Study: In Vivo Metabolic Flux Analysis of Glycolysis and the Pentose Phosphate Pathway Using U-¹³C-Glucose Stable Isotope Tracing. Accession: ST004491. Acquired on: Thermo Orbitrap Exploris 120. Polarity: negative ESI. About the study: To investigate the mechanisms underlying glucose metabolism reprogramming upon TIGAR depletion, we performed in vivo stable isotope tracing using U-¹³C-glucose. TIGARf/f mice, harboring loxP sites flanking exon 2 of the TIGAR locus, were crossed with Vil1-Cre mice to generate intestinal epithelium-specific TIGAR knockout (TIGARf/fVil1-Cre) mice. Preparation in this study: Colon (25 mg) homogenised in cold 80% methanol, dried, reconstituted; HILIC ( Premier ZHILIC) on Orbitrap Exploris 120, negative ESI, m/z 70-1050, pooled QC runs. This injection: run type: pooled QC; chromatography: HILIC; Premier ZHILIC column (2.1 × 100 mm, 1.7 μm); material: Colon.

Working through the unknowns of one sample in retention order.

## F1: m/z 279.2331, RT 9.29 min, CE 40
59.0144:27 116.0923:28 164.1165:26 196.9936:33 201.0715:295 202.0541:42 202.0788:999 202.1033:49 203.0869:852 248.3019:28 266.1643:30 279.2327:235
Best ion formula, uncertain: C18H31O2-. Some main peaks are unassigned, so the spectrum may be mixed.

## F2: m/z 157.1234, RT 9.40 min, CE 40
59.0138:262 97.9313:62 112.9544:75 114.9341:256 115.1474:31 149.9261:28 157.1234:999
Ion C9H17O2-, likely [M-H]- of C9H18O2; structure open.

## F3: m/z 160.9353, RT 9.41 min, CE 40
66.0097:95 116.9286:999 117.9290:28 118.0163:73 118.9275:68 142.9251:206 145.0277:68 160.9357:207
Reads as inorganic or metal-containing ion.

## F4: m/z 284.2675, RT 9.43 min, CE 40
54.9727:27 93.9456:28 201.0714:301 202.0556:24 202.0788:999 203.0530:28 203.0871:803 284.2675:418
Ion formula C18H35O2-; adduct and structure open. What was isolated is the M+1 isotope of that ion.

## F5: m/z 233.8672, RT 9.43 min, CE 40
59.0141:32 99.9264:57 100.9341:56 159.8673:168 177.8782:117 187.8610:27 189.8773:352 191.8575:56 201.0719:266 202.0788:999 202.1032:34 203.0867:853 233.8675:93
Neutral losses: CO2 to 189.8773, C2H2O3 to 159.8673. No formula scored well. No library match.

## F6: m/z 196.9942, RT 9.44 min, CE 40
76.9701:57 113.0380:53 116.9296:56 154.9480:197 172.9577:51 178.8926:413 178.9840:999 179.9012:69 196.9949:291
Reads as inorganic or metal-containing ion.

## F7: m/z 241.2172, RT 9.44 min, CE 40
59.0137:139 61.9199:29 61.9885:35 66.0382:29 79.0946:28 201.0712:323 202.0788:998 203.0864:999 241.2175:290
Ion formula C15H29O2-; adduct and structure open. Some main peaks are unassigned, so the spectrum may be mixed.

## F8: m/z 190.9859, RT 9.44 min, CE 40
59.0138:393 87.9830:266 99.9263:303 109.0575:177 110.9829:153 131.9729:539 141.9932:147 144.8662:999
Reads as inorganic or metal-containing ion.

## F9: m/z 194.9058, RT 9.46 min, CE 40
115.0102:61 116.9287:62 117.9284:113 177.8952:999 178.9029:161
Reads as inorganic or metal-containing ion.

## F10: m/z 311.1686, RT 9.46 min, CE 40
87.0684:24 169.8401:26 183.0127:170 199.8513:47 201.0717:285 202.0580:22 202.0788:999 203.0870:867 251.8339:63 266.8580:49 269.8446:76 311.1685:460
Best ion formula, uncertain: C17H27O3S-. Some main peaks are unassigned, so the spectrum may be mixed.

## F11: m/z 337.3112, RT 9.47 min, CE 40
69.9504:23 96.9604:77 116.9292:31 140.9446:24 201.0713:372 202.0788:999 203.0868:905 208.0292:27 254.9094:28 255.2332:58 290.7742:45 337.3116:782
Ion formula C22H41O2-; adduct and structure open. Some main peaks are unassigned, so the spectrum may be mixed.

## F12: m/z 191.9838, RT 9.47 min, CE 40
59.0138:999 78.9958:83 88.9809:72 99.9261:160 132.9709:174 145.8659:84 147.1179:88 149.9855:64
No formula scored well. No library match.

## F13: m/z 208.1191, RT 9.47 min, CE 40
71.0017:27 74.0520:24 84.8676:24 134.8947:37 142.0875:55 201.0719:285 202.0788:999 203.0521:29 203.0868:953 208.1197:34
Best ion formula, uncertain: C8H18NO5-. Some main peaks are unassigned, so the spectrum may be mixed.

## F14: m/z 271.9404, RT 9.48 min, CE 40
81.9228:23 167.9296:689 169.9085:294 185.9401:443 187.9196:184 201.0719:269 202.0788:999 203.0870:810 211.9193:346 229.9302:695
Neutral losses: C2H2O to 229.9302, C2H4O2 to 211.9193, C3H2O3 to 185.9401. No formula scored well. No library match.

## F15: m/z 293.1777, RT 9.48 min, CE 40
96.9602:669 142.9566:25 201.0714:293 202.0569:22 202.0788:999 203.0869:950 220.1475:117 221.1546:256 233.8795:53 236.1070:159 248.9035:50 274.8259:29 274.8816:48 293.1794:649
Probably not a sample metabolite as such: copper adduct ion, CuC14H32NO-.
